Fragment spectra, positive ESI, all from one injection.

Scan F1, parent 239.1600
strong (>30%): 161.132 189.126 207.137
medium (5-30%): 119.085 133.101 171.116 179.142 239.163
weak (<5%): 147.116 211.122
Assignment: No confident formula. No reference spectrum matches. Retention 9.2 min.

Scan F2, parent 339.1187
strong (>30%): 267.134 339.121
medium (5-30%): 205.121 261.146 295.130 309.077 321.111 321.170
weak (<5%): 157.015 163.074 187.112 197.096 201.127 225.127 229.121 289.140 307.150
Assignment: Precursor loses CO2 to 295.130. Formula candidates: C18H20NaO5+ 0.15. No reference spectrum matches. Retention 8.1 min.

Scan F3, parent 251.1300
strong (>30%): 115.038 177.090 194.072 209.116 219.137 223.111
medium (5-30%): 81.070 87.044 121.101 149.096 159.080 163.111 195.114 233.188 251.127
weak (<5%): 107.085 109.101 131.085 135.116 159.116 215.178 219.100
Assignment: Low-mass fragments fit 121.101 C9H13+, 87.044 C4H7O2+, 81.070 C6H9+. No confident formula. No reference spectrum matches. Retention 10.1 min.

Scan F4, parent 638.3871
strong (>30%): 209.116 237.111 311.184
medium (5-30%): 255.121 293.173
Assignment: Formula candidates: C34H56NO10+ 0.77. Under C34H56NO10+: main product ions: 311.184 C17H27O5+, 293.173 C17H25O4+, 255.121 C13H19O5+, 237.111 C13H17O4+, 209.116 C12H17O3+. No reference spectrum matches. Retention 9.2 min.

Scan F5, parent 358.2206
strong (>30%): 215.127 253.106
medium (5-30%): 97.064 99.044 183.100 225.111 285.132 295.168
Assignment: Tentative composition C18H32NO6+. Retention 10.1 min.
Fragment ions: m/z 97.064 C6H9O+ | m/z 99.044 C5H7O2+ | m/z 183.100 C10H15O3+ | m/z 215.127 C11H19O4+ | m/z 225.111 C12H17O4+ | m/z 285.132 C14H21O6+ loss of C4H11N

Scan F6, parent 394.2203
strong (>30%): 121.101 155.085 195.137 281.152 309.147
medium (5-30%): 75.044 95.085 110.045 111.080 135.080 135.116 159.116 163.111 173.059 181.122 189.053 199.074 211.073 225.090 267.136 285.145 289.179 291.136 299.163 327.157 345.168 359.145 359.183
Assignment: Tentative composition C21H32NO6+. Retention 8.7 min.
Fragment ions: m/z 75.044 C3H7O2+ | m/z 95.085 C7H11+ | m/z 111.080 C7H11O+ | m/z 121.101 C9H13+ | m/z 135.080 C9H11O+ | m/z 135.116 C10H15+ | m/z 155.085 C12H11+ | m/z 159.116 C12H15+ | m/z 163.111 C11H15O+ | m/z 173.059 C11H9O2+ | m/z 181.122 C11H17O2+ | m/z 189.053 C11H9O3+ | m/z 195.137 C12H19O2+ | m/z 199.074 C13H11O2+ | m/z 211.073 C14H11O2+ | m/z 267.136 C18H19O2+ | m/z 281.152 C19H21O2+ | m/z 289.179 C18H25O3+ | m/z 291.136 C20H19O2+ | m/z 299.163 C19H23O3+ loss of C2H9NO3 | m/z 309.147 C20H21O3+ loss of CH11NO3 | m/z 327.157 C20H23O4+ loss of CH9NO2 | m/z 345.168 C20H25O5+ loss of CH7NO | m/z 359.183 C21H27O5+ loss of H2O + NH3

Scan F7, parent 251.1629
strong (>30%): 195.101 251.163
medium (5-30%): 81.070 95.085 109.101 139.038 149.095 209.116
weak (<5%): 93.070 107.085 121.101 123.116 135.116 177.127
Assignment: Likely formula C15H22O3 ([M+H]+, ion C15H23O3+). This scan alone may not settle the call. Retention 9.7 min.
Fragment ions: m/z 81.070 C6H9+ | m/z 93.070 C7H9+ | m/z 95.085 C7H11+ | m/z 107.085 C8H11+ | m/z 109.101 C8H13+ | m/z 121.101 C9H13+ | m/z 123.116 C9H15+ | m/z 135.116 C10H15+ | m/z 139.038 C7H7O3+ | m/z 149.095 C10H13O+ | m/z 177.127 C12H17O+ loss of C3H6O2 | m/z 195.101 C11H15O3+ loss of C4H8 | m/z 209.116 C12H17O3+ loss of C3H6 | m/z 251.163 C15H23O3+ (precursor)

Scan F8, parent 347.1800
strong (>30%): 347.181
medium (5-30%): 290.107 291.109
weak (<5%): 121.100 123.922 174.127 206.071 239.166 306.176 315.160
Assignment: Low-mass fragments fit 174.127 C12H16N+, 121.100 C9H13+. No confident formula. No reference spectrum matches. Retention 10.2 min.

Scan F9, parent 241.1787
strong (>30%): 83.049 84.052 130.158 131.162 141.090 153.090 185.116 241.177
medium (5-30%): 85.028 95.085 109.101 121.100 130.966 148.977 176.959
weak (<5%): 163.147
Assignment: Tentative composition C14H25O3+. Retention 10.0 min.
Fragment ions: m/z 83.049 C5H7O+ | m/z 85.028 C4H5O2+ | m/z 95.085 C7H11+ | m/z 109.101 C8H13+ | m/z 121.100 C9H13+ | m/z 141.090 C8H13O2+ | m/z 153.090 C9H13O2+ loss of C5H12O | m/z 163.147 C12H19+ loss of C2H6O3 | m/z 185.116 C10H17O3+ loss of C4H8 | m/z 241.177 C14H25O3+ (precursor)

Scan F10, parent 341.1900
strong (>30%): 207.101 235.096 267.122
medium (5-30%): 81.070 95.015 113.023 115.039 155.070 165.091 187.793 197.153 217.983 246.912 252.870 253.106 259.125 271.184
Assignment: Low-mass fragments fit 155.070 C8H11O3+, 115.039 C5H7O3+, 113.023 C5H5O3+, 81.070 C6H9+. No confident formula. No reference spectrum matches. Retention 9.6 min.

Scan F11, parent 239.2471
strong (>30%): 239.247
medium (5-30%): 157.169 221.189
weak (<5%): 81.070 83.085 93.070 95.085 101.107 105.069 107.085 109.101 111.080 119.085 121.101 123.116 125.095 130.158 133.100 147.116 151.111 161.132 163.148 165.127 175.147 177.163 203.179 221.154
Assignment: Likely formula C15H30N2 ([M+H]+, ion C15H31N2+). Retention 8.6 min.
Fragment ions: m/z 81.070 C6H9+ | m/z 83.085 C6H11+ | m/z 93.070 C7H9+ | m/z 95.085 C7H11+ | m/z 101.107 C5H13N2+ | m/z 105.069 C8H9+ | m/z 107.085 C8H11+ | m/z 109.101 C8H13+ | m/z 119.085 C9H11+ | m/z 121.101 C9H13+ | m/z 123.116 C9H15+ | m/z 130.158 C8H20N+ | m/z 157.169 C9H21N2+ loss of C6H10 | m/z 239.247 C15H31N2+ (precursor)

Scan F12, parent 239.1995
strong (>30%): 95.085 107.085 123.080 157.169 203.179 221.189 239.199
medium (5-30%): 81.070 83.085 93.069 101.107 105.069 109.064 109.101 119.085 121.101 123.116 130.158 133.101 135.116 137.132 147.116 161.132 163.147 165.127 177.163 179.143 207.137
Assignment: Likely formula C15H26O2 ([M+H]+, ion C15H27O2+). Retention 8.5 min.
Fragment ions: m/z 81.070 C6H9+ | m/z 83.085 C6H11+ | m/z 93.069 C7H9+ | m/z 95.085 C7H11+ | m/z 105.069 C8H9+ | m/z 107.085 C8H11+ | m/z 109.064 C7H9O+ | m/z 109.101 C8H13+ | m/z 119.085 C9H11+ | m/z 121.101 C9H13+ | m/z 123.080 C8H11O+ | m/z 123.116 C9H15+ | m/z 135.116 C10H15+ | m/z 137.132 C10H17+ | m/z 161.132 C12H17+ loss of C3H10O2 | m/z 163.147 C12H19+ loss of C3H8O2 | m/z 165.127 C11H17O+ loss of C4H10O | m/z 177.163 C13H21+ loss of C2H6O2 | m/z 179.143 C12H19O+ loss of C3H8O | m/z 203.179 C15H23+ loss of 2 H2O | m/z 221.189 C15H25O+ loss of H2O | m/z 239.199 C15H27O2+ (precursor)

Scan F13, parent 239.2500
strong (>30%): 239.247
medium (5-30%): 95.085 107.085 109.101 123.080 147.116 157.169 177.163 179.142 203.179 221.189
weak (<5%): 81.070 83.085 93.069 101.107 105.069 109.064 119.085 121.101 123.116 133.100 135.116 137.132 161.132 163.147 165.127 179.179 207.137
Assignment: Low-mass fragments fit 81.070 C6H9+. No confident formula. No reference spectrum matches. Retention 8.5 min.

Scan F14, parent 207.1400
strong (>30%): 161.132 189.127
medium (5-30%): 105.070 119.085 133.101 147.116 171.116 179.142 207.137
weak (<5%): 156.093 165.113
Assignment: No confident formula. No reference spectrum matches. Retention 9.2 min.

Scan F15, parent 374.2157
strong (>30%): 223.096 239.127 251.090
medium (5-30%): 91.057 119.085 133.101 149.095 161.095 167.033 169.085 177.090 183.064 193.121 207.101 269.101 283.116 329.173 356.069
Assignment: Likely formula C18H28O7 ([M+NH4]+, ion C18H32NO7+). Much of the strong signal is not assigned to this ion. Retention 9.6 min.

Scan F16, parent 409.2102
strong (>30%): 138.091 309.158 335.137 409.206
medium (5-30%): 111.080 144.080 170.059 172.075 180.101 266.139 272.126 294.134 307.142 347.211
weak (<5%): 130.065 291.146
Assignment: Formula candidates: C24H29N2O4+ 0.84. Top candidate: [M+H]+ of C24H28N2O4. Under C24H29N2O4+: fragments: 347.211 C23H27N2O+, 335.137 C20H19N2O3+, 309.158 C19H21N2O2+, 307.142 C19H19N2O2+, 180.101 C10H14NO2+, 172.075 C11H10NO+, 170.059 C11H8NO+, 144.080 C10H10N+, 138.091 C8H12NO+, 130.065 C9H8N+, 111.080 C7H11O+. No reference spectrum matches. Retention 9.4 min.

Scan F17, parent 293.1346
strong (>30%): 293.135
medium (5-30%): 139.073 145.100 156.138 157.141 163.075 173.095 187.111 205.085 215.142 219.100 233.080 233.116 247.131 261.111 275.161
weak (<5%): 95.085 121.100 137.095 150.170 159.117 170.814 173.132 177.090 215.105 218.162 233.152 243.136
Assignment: Tentative composition C14H22NaO5+. Retention 8.1 min.
Fragment ions: m/z 95.085 C7H11+ | m/z 121.100 C9H13+ | m/z 137.095 C9H13O+ | m/z 139.073 C6H12NaO2+ | m/z 145.100 C11H13+ | m/z 159.117 C12H15+ | m/z 163.075 C10H11O2+ | m/z 173.095 C12H13O+ | m/z 173.132 C13H17+ | m/z 177.090 C11H13O2+ | m/z 187.111 C13H15O+ | m/z 205.085 C12H13O3+ loss of C2H9NaO2 | m/z 215.105 C14H15O2+ loss of H7NaO3 | m/z 219.100 C13H15O3+ loss of CH7NaO2 | m/z 233.116 C14H17O3+ loss of H5NaO2 | m/z 293.135 C14H22NaO5+ (precursor)

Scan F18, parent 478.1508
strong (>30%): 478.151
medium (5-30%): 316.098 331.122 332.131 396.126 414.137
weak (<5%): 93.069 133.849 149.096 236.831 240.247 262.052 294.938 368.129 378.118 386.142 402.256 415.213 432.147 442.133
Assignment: Precursor loses C6H10O5 to 316.098. Formula candidates: C23H28NO8S+ 0.59; C17H29NNaO13+ 0.39. Top candidate: [M+H]+ of C23H27NO8S. Under C23H28NO8S+: fragments: 432.147 C22H26NO6S+, 414.137 C22H24NO5S+, 396.126 C22H22NO4S+, 386.142 C21H24NO4S+, 378.118 C18H20NO8+, 368.129 C21H22NO3S+, 332.131 C18H22NO3S+, 316.098 C17H18NO3S+, 262.052 C13H12NO3S+, 149.096 C10H13O+, 93.069 C7H9+. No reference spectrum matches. Retention 7.9 min.

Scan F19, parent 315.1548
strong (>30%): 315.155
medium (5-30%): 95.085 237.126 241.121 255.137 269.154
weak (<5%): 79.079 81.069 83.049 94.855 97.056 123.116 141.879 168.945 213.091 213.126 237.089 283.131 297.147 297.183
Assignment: Tentative composition C17H24NaO4+. Retention 9.6 min.
Fragment ions: m/z 81.069 C6H9+ | m/z 83.049 C5H7O+ | m/z 95.085 C7H11+ | m/z 123.116 C9H15+ | m/z 213.091 C14H13O2+ | m/z 213.126 C15H17O+ | m/z 237.126 C17H17O+ loss of H7NaO3 | m/z 241.121 C16H17O2+ loss of CH7NaO2 | m/z 255.137 C17H19O2+ loss of H5NaO2 | m/z 315.155 C17H24NaO4+ (precursor)

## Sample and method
Source given for the study: environmental samples
Mass spectrometer: Q Exactive
This injection: method: C18 reverse phase, positive mode, Q Exactive; material: soil dissolved organic matter; setting: Amazon rain-forest soil; extract: solid phase extraction (PPL), methanol
Title: Soil DOM
Accession: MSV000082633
